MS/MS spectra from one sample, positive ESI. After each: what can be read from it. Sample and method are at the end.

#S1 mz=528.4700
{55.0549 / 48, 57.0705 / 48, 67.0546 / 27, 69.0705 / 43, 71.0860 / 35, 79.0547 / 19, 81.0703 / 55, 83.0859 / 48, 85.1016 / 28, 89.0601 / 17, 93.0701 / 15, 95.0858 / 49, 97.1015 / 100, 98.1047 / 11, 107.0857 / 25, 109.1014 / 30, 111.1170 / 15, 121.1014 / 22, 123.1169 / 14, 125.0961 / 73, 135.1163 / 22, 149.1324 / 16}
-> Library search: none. No formula scored well. Small ions: 125.0961 C8H13O+, 111.1170 C8H15+, 109.1014 C8H13+, 107.0857 C8H11+, 97.1015 C7H13+, 95.0858 C7H11+, 93.0701 C7H9+, 89.0601 C4H9O2+, 85.1016 C6H13+, 83.0859 C6H11+, 81.0703 C6H9+, 79.0547 C6H7+, 71.0860 C5H11+, 69.0705 C5H9+, 67.0546 C5H7+, 57.0705 C4H9+, 55.0549 C4H7+. Possible markers: 89.0601 (polyethylene glycol unit). Retention time: 8.8 min.

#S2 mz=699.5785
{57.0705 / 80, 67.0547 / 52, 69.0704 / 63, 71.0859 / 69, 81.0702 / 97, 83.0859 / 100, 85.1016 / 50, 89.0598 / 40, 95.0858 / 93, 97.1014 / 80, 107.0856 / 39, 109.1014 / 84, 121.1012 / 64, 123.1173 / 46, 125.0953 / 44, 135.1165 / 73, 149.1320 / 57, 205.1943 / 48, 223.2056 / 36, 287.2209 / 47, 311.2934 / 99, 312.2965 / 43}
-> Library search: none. No formula scored well. Small ions: 109.1014 C8H13+, 107.0856 C8H11+, 97.1014 C7H13+, 95.0858 C7H11+, 89.0598 C4H9O2+, 85.1016 C6H13+, 83.0859 C6H11+, 81.0702 C6H9+, 71.0859 C5H11+, 69.0704 C5H9+, 67.0547 C5H7+, 57.0705 C4H9+. Possible markers: 89.0598 (polyethylene glycol unit). Retention time: 8.8 min.

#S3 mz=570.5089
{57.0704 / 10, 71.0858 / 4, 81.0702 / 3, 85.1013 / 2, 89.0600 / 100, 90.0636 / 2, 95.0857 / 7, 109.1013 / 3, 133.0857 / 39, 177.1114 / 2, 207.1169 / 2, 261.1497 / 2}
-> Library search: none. No formula scored well. Small ions: 95.0857 C7H11+, 89.0600 C4H9O2+, 57.0704 C4H9+. Possible markers: 89.0600 (polyethylene glycol unit). Retention time: 8.8 min.

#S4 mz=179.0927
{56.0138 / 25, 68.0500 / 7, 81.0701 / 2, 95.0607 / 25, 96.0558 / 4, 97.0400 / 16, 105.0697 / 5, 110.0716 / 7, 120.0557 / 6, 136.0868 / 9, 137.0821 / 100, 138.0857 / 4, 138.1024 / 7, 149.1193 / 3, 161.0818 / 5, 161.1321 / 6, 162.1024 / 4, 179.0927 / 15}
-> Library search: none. No formula scored well. Small ions: 136.0868 C7H10N3+, 120.0557 C6H6N3+, 110.0716 C5H8N3+, 97.0400 C4H5N2O+, 95.0607 C5H7N2+, 68.0500 C4H6N+, 56.0138 C2H2NO+. Retention time: 8.9 min.

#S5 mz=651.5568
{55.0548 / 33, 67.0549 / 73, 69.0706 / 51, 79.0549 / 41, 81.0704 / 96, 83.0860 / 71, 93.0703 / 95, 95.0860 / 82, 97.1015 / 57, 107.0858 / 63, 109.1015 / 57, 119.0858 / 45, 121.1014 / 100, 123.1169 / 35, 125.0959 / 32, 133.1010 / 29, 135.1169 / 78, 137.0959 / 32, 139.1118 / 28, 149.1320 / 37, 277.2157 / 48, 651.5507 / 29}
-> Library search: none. No formula scored well. Small ions: 139.1118 C9H15O+, 119.0858 C9H11+, 109.1015 C8H13+, 107.0858 C8H11+, 97.1015 C7H13+, 95.0860 C7H11+, 93.0703 C7H9+, 83.0860 C6H11+, 81.0704 C6H9+, 79.0549 C6H7+, 69.0706 C5H9+, 67.0549 C5H7+, 55.0548 C4H7+. Retention time: 8.9 min.

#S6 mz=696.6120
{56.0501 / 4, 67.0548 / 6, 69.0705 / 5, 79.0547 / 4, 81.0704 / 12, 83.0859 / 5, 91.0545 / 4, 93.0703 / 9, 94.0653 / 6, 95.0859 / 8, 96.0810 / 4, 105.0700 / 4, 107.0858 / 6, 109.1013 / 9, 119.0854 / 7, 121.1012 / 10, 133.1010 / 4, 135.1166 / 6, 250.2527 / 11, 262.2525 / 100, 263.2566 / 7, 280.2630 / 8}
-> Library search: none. No formula scored well. Small ions: 119.0854 C9H11+, 109.1013 C8H13+, 107.0858 C8H11+, 95.0859 C7H11+, 94.0653 C6H8N+, 93.0703 C7H9+, 83.0859 C6H11+, 81.0704 C6H9+, 69.0705 C5H9+, 67.0548 C5H7+. Retention time: 8.9 min.

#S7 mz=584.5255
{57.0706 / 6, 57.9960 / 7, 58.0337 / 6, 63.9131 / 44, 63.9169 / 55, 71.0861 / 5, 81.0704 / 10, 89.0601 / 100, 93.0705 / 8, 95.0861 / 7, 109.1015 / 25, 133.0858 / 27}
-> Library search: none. No formula scored well. Small ions: 109.1015 C8H13+, 95.0861 C7H11+, 93.0705 C7H9+, 89.0601 C4H9O2+, 81.0704 C6H9+, 71.0861 C5H11+, 57.0706 C4H9+. Possible markers: 89.0601 (polyethylene glycol unit). Retention time: 9.0 min.

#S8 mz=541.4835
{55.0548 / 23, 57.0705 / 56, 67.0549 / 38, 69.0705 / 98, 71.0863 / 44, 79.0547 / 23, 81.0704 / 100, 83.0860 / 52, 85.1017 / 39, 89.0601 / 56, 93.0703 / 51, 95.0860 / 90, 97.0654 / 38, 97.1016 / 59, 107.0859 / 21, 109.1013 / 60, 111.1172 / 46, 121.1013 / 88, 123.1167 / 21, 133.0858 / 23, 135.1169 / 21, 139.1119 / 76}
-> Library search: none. No formula scored well. Small ions: 139.1119 C9H15O+, 111.1172 C8H15+, 109.1013 C8H13+, 107.0859 C8H11+, 97.1016 C7H13+, 97.0654 C6H9O+, 95.0860 C7H11+, 93.0703 C7H9+, 89.0601 C4H9O2+, 85.1017 C6H13+, 83.0860 C6H11+, 81.0704 C6H9+, 79.0547 C6H7+, 71.0863 C5H11+, 69.0705 C5H9+, 67.0549 C5H7+, 57.0705 C4H9+, 55.0548 C4H7+. Possible markers: 89.0601 (polyethylene glycol unit). Retention time: 9.0 min.

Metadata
Organism or sample type: Euphorbiaceae
Mass spectrometer: Q-Exactive Plus
Preparation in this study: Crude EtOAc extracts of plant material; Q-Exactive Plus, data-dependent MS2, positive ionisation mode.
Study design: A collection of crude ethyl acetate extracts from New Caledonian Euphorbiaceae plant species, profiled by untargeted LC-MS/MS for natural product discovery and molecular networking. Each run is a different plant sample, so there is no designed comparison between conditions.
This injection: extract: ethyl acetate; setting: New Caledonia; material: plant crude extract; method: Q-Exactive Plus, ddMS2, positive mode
Data set: New Caledonian Euphorbiaceae part1
Repository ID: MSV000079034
